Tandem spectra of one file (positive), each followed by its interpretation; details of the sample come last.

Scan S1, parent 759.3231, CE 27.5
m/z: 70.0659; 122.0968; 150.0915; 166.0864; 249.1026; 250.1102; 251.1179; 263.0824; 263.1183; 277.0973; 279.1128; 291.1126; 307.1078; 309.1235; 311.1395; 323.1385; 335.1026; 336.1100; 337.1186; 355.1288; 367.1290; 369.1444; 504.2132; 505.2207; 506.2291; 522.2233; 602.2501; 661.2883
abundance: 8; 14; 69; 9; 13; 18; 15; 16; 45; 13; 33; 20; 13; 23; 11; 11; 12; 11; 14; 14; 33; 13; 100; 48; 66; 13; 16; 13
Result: Ion formula probably C40H47N4O11+.

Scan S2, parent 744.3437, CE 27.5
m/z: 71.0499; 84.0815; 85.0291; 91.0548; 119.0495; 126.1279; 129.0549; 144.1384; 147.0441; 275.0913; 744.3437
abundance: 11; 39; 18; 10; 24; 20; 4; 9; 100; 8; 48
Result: Ion formula probably C35H54NO16+.

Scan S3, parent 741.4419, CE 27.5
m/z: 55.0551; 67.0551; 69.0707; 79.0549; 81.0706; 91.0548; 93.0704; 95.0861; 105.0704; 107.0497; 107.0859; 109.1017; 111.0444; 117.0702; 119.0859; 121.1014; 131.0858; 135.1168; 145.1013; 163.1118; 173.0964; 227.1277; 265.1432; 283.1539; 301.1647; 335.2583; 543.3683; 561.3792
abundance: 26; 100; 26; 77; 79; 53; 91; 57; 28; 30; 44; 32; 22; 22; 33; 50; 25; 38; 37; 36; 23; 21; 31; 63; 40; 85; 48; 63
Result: Mass differences fit C6H12O6 to 561.3792. Ion C39H65O13+, likely [M+H]+ of C39H64O13; structure open.

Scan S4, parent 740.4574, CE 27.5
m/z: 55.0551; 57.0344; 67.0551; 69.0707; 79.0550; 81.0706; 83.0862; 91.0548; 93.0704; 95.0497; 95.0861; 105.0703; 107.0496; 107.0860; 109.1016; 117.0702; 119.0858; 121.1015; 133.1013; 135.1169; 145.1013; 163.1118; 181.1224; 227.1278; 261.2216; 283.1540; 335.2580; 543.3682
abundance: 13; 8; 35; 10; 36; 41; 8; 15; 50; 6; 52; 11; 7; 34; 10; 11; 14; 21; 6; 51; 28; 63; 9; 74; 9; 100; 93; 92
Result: Ion formula probably C39H66NO12+.

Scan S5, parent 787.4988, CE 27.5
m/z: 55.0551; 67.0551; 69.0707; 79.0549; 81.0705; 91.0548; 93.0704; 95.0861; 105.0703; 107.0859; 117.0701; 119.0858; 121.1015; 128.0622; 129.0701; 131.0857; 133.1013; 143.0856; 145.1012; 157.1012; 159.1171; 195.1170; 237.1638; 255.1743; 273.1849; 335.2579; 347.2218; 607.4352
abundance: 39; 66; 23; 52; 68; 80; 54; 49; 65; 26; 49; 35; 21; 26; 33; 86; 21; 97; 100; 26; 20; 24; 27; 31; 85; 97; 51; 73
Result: Low-mass fragments fit 145.1012 C11H13+, 143.0856 C11H11+, 131.0857 C10H11+.

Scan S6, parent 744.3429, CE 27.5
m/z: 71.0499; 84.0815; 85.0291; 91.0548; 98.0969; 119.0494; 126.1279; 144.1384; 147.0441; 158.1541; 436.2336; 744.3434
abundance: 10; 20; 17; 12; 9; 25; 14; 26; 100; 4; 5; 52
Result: Ion C35H54NO16+, likely [M+H]+ of C35H53NO16; structure open.

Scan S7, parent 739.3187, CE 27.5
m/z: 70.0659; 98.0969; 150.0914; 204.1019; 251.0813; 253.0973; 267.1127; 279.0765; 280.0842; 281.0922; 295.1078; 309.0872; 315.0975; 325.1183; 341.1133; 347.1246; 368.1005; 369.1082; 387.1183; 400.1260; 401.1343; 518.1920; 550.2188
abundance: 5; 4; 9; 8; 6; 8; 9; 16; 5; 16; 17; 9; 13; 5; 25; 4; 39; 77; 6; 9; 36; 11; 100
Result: Low-mass fragments fit 150.0914 C9H12NO+.

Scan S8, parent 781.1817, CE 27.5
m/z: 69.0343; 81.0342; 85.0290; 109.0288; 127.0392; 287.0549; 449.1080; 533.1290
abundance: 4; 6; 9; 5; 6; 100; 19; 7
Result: Ion C34H37O21+, likely [M+H]+ of C34H36O21; structure open.

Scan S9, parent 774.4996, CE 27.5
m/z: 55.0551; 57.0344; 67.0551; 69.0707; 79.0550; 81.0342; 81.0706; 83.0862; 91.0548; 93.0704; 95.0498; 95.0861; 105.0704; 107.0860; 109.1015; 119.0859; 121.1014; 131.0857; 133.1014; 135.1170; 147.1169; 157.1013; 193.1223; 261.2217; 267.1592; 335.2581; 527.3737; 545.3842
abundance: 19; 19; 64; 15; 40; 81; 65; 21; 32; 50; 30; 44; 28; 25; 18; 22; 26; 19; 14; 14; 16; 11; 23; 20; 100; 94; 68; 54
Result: Low-mass fragments fit 93.0704 C7H9+, 81.0706 C6H9+, 81.0342 C5H5O+.

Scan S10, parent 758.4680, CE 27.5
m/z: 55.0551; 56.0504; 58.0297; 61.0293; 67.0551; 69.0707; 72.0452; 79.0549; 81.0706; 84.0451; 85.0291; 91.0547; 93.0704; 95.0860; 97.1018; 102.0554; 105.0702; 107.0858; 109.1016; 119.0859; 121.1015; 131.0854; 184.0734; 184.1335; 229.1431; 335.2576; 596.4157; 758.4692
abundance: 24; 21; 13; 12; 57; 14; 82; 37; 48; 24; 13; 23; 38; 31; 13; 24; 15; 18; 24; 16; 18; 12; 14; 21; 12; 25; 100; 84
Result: Mass differences fit C6H10O5 to 596.4157. Ion formula probably C39H68NO13+.

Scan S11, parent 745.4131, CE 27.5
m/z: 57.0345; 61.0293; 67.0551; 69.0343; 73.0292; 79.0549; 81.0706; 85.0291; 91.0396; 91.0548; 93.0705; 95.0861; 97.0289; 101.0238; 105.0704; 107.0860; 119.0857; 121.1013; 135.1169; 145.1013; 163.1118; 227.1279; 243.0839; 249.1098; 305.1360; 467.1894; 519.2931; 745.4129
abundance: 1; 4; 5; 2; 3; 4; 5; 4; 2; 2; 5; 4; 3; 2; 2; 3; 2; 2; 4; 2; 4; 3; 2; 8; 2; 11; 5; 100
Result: Ion C39H62NaO12+, likely [M+Na]+ of C39H62O12; structure open.

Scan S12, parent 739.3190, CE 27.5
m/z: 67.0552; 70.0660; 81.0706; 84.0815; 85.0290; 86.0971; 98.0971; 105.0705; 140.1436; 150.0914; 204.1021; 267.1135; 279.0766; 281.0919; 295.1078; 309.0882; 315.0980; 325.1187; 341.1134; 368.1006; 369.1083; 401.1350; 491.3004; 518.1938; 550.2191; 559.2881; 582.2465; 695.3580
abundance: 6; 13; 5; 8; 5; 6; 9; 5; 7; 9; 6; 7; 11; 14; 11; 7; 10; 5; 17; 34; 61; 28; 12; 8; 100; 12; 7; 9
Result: Low-mass fragments fit 150.0914 C9H12NO+, 98.0971 C6H12N+, 84.0815 C5H10N+.

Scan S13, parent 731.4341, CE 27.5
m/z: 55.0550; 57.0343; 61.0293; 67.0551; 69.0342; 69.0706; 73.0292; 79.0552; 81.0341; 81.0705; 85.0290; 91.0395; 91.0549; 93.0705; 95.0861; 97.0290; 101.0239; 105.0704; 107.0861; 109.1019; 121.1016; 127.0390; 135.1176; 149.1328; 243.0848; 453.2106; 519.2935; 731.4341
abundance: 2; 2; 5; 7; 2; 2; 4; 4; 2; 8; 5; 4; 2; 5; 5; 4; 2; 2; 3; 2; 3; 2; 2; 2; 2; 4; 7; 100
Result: Ion C39H64NaO11+, likely [M+Na]+ of C39H64O11; structure open.

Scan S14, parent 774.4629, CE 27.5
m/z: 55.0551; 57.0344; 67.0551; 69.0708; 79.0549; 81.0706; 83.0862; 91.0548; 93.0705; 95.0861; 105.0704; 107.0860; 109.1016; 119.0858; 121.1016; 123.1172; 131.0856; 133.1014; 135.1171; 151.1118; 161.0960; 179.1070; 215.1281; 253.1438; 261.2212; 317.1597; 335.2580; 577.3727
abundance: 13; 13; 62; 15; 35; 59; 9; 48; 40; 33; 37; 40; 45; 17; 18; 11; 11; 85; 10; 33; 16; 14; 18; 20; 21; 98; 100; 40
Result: Ion C39H68NO14+, likely [M+NH4]+ of C39H64O14; structure open.

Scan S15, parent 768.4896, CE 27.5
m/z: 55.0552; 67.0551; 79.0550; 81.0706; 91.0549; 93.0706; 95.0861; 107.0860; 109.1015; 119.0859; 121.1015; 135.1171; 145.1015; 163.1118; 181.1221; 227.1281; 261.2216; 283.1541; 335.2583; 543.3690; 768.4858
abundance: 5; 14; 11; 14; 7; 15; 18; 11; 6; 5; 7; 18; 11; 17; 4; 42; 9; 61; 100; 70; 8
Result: Low-mass fragments fit 163.1118 C11H15O+, 135.1171 C10H15+, 95.0861 C7H11+.

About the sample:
Species named by the depositors: Sedum alfredii
Acquired on: Q Exactive
Data set: Reference metabolome of Sedum alfredii, several tissues, redundant spectra removed
